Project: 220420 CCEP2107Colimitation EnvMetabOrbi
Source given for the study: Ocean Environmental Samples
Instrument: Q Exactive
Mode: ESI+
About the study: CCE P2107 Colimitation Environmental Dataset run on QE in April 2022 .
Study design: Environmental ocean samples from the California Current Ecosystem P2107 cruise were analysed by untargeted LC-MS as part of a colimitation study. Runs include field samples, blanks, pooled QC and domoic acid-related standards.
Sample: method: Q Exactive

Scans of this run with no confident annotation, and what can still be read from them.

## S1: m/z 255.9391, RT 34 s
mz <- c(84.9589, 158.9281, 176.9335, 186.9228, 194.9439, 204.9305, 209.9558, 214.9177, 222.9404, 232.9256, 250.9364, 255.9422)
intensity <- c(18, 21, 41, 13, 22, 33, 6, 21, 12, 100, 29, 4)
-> Reads as inorganic or metal-containing ion. Estimated probability 0.80.

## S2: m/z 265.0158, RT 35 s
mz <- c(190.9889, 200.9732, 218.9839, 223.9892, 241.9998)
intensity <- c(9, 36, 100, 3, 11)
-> Reads as metal adduct ion. Estimated probability 0.66.

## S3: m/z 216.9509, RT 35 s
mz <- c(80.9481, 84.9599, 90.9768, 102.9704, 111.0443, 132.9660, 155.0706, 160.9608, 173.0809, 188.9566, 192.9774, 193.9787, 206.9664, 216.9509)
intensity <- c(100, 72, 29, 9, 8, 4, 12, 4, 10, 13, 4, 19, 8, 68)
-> Reads as inorganic or metal-containing ion. Estimated probability 0.80.

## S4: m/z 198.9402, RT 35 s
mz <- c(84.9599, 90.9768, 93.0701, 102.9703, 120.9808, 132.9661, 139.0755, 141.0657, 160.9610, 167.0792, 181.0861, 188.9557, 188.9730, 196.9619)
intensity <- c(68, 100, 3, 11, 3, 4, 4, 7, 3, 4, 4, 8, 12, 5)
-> Likely calcium adduct ion: CaCH3O9+. Estimated probability 0.65.

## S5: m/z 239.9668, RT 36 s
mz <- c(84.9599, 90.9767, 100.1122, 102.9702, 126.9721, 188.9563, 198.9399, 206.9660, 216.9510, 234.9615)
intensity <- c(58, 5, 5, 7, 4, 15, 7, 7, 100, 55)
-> Reads as inorganic or metal-containing ion. Estimated probability 0.80.

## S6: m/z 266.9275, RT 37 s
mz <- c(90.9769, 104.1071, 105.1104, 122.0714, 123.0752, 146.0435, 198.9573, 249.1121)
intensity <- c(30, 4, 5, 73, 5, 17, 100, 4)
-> Reads as inorganic or metal-containing ion. This scan alone may not settle the call. Estimated probability 0.78.

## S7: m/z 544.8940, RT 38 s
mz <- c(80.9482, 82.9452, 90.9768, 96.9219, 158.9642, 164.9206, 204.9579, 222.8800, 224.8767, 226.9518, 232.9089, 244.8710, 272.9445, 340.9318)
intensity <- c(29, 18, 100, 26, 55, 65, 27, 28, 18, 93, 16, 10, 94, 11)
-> Reads as inorganic or metal-containing ion. Estimated probability 0.80.

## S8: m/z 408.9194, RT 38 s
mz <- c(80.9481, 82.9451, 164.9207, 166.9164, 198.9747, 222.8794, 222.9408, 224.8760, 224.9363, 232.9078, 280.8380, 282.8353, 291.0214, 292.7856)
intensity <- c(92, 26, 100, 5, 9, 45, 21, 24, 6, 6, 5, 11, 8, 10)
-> Reads as inorganic or metal-containing ion. Estimated probability 0.80.
